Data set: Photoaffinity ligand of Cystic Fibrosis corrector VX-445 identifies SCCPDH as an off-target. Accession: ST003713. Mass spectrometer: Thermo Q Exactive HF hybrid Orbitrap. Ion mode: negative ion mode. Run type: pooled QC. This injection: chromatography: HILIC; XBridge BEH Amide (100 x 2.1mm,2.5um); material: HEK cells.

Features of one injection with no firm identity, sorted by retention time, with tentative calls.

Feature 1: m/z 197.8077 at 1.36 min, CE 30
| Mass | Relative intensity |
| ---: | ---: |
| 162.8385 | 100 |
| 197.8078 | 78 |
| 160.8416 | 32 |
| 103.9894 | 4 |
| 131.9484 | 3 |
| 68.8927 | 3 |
Reads as inorganic or metal-containing ion. Estimated probability 0.65.

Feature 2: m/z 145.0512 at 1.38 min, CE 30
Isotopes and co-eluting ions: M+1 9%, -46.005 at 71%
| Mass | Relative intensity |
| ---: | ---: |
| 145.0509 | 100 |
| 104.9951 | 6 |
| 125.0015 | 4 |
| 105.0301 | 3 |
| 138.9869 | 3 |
The ion is C6H9O4-. This scan alone may not settle the call.

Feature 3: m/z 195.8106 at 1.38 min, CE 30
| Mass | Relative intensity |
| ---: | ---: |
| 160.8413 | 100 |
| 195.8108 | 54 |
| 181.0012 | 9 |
Reads as inorganic or metal-containing ion. Estimated probability 0.80.

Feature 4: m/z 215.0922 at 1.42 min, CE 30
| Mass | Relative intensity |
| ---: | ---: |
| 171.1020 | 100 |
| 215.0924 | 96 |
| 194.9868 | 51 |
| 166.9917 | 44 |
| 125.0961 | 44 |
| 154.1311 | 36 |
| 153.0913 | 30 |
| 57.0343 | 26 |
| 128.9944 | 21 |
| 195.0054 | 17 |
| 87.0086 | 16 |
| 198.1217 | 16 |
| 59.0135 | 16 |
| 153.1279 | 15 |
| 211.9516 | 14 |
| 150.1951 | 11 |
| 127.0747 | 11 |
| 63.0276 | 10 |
Assigned ions: 171.1020 C9H15O3-, 125.0961 C8H13O-. The ion is C10H15O5-. The spectrum may be mixed.

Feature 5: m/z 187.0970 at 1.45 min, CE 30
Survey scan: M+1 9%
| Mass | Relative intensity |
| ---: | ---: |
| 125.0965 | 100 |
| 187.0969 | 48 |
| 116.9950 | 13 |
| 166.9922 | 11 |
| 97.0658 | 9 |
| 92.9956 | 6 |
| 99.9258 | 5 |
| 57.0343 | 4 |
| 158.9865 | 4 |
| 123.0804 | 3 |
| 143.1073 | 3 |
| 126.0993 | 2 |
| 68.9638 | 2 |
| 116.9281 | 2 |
Fragments: 125.0965 C8H13O-, 97.0658 C6H9O-. [M-H]- of C9H16O4, probably Azelaic acid, O=C(O)CCCCCCCC(=O)O. Likely class: Fatty Acyls. Estimated probability 0.88.
Ranked candidates for C9H16O4 [M-H]-: 0.88 Azelaic acid, O=C(O)CCCCCCCC(=O)O; 0.12 not listed

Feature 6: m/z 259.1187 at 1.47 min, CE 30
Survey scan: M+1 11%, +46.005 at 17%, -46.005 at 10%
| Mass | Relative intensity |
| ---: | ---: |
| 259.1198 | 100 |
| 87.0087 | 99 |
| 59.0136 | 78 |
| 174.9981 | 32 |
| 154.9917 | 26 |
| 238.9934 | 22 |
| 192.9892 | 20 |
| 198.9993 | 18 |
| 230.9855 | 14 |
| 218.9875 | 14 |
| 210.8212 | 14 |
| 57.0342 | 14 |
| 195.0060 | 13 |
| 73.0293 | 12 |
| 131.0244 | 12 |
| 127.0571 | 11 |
Peaks explained: 87.0087 C3H3O3-, 59.0136 C2H3O2-, 57.0342 C3H5O-. Ion formula probably C12H19O6-. Estimated probability 0.82.

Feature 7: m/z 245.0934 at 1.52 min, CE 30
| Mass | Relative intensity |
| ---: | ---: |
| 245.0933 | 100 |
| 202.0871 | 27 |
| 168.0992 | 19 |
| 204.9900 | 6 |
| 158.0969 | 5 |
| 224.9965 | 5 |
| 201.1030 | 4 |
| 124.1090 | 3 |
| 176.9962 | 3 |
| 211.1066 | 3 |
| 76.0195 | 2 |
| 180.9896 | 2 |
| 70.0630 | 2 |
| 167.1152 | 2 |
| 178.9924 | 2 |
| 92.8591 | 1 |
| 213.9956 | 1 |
Assigned ions: 202.0871 C12H12NO2-, 201.1030 C12H13N2O-, 158.0969 C11H12N-. C13H13N2O3-; most likely C13H14N2O3 as [M-H]-. No structure assigned. Estimated probability 0.81.

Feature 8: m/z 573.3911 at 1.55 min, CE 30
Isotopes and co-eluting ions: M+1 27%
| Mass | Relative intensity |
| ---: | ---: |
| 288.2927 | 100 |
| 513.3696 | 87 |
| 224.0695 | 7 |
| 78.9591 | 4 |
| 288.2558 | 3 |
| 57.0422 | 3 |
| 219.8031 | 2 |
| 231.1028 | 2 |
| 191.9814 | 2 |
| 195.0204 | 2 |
Formula candidates: C33H53N2O6- (score 0.40, explains 75%). Precursor loses C2H4O2 to 513.3696.

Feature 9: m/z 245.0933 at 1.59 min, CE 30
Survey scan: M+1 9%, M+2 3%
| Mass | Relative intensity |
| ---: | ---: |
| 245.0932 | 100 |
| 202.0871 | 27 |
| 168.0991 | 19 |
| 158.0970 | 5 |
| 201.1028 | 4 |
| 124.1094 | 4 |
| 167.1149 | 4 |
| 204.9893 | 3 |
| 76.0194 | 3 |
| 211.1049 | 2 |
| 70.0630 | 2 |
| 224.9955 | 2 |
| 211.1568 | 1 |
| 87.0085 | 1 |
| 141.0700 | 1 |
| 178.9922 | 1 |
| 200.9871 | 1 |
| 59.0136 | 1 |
Peaks explained: 202.0871 C12H12NO2-, 201.1028 C12H13N2O-, 158.0970 C11H12N-. C13H13N2O3-; most likely C13H14N2O3 as [M-H]-. No structure assigned. Estimated probability 0.82.

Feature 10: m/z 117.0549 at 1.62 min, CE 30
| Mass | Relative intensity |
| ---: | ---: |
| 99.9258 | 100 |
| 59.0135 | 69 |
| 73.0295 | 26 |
Assigned ions: 73.0295 C3H5O2-, 59.0135 C2H3O2-. The ion is C5H9O3-. The spectrum may be mixed.

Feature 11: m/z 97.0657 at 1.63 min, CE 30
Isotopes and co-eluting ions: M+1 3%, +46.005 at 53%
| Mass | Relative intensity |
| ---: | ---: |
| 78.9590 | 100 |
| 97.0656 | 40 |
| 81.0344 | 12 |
Ion formula probably C6H9O-. This scan alone may not settle the call. Much of the strong signal is not assigned to this ion.

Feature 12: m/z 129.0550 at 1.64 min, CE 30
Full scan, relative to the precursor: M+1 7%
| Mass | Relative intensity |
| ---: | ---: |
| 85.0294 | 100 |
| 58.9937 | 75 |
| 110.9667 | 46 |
Ion formula probably C6H9O3-.

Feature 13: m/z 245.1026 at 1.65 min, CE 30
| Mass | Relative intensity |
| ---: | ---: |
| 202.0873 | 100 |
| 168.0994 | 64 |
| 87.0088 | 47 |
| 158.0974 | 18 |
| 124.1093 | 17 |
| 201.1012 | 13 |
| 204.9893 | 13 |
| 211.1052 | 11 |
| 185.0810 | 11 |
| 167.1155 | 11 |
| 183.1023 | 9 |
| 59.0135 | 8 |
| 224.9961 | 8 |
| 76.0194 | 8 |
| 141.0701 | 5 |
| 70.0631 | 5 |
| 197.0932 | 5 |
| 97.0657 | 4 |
Unknown. The spectrum may be mixed.

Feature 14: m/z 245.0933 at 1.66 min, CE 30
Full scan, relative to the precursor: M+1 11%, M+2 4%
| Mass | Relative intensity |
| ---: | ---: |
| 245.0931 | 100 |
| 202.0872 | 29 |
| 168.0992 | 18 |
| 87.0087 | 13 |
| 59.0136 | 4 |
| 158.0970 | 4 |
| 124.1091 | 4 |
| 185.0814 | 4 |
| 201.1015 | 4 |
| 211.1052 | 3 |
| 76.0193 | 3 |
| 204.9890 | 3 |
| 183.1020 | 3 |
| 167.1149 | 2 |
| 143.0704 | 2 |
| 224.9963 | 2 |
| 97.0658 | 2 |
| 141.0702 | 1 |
Peaks explained: 202.0872 C12H12NO2-, 201.1015 C12H13N2O-, 158.0970 C11H12N-, 97.0658 C6H9O-, 87.0087 C3H3O3-, 59.0136 C2H3O2-. C13H13N2O3-; most likely C13H14N2O3 as [M-H]-. No structure assigned. Estimated probability 0.80.

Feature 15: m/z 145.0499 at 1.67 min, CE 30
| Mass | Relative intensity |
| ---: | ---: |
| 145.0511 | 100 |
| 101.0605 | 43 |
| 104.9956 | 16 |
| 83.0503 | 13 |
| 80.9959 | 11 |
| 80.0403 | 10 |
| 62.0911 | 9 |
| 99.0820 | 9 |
The ion is C6H9O4-. This scan alone may not settle the call. The spectrum may be mixed.

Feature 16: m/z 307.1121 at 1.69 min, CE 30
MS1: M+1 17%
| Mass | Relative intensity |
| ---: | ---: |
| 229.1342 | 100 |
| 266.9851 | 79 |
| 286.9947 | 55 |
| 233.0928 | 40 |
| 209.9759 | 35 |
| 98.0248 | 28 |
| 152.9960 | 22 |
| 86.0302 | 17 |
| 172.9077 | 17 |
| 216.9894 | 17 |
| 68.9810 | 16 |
Peaks explained: 233.0928 C12H13N2O3-, 229.1342 C14H17N2O-. [M-H]- of C15H20N2O3S; best candidate, uncertain: benzylpenilloic acid, CC1(C)SC(CNC(=O)Cc2ccccc2)NC1C(=O)O. Much of the strong signal is not assigned to this ion.

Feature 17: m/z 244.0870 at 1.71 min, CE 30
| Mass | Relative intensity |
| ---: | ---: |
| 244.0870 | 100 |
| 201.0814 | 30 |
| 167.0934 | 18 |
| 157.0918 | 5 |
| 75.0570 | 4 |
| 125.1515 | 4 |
Precursor loses HNCO to 201.0814.

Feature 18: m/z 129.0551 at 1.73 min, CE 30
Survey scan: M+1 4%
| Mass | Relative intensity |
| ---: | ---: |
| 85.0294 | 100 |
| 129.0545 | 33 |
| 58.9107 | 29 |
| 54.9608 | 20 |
C6H9O3-; most likely C6H10O3 as [M-H]-. No structure assigned. Estimated probability 0.79.
Ranked candidates for C6H10O3 [M-H]-: 0.31 2-Oxohexanoic acid, CCCCC(=O)C(=O)O; 0.04 4-hydroxy-2-methylidenepentanoic acid, C=C(CC(C)O)C(=O)O; 0.04 4-methyl-2-oxopentanoic acid, CC(C)CC(=O)C(=O)O; 0.61 not listed

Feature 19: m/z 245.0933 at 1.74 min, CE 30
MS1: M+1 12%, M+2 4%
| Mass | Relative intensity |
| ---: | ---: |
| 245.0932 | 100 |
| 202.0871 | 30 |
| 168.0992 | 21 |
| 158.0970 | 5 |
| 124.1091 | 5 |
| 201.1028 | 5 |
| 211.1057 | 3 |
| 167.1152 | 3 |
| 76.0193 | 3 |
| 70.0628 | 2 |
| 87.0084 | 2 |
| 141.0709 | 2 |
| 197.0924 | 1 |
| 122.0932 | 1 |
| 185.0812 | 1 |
Main product ions: 202.0871 C12H12NO2-, 201.1028 C12H13N2O-, 158.0970 C11H12N-, 141.0709 C11H9-, 87.0084 C3H3O3-. C13H13N2O3-; most likely C13H14N2O3 as [M-H]-. No structure assigned. Estimated probability 0.82.

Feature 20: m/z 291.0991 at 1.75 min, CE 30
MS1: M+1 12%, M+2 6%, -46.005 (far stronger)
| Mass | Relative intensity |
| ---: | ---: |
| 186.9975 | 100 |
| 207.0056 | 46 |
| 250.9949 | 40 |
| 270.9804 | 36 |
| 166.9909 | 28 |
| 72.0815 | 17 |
Ion formula probably C14H15N2O5-. Another ion of the same compound would help confirm this.

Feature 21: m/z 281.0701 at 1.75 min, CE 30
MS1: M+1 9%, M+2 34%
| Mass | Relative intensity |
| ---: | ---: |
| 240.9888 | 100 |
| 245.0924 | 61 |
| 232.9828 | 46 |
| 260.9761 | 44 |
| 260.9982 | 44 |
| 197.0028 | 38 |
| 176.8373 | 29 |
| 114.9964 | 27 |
Ion formula probably C13H14ClN2O3-. Another ion of the same compound would help confirm this.

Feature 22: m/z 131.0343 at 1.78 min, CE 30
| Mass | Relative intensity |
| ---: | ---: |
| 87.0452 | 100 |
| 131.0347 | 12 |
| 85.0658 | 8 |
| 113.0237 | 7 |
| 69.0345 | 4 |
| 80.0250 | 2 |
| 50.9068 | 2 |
Peaks explained: 113.0237 C5H5O3-, 87.0452 C4H7O2-. [M-H]- of C5H8O4; best candidate, uncertain: Glutaric acid, O=C(O)CCCC(=O)O. Estimated probability 0.65.
Ranked candidates for C5H8O4 [M-H]-: 0.65 Glutaric acid, O=C(O)CCCC(=O)O; 0.04 Methylsuccinic acid, CC(CC(=O)O)C(=O)O; 0.03 2-hydroxy-2-methyl-3-oxobutanoic acid, CC(=O)C(C)(O)C(=O)O; 0.28 not listed

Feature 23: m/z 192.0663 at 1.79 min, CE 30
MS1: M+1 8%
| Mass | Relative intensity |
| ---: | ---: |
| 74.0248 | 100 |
Ion formula probably C10H10NO3-. This scan alone may not settle the call. Estimated probability 0.80.
Ranked candidates for C10H11NO3 [M-H]-: 0.10 Phenylacetylglycine, O=C(O)CNC(=O)Cc1ccccc1; 0.90 not listed

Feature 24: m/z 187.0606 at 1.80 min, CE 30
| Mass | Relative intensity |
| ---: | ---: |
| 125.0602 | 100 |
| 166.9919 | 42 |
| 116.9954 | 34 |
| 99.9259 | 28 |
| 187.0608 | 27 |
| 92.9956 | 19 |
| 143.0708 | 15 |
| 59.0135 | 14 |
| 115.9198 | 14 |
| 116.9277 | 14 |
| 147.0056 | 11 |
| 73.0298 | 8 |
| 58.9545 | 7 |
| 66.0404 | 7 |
Assigned ions: 143.0708 C7H11O3-, 125.0602 C7H9O2-, 59.0135 C2H3O2-. C8H11O5-; most likely C8H12O5 as [M-H]-. No structure assigned.

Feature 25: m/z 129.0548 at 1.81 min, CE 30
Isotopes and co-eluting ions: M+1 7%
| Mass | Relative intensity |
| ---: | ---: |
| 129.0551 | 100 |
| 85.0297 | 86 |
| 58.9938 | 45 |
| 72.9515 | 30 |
Ion formula probably C6H9O3-. Estimated probability 0.62.
Ranked candidates for C6H10O3 [M-H]-: 0.31 2-Oxohexanoic acid, CCCCC(=O)C(=O)O; 0.69 not listed
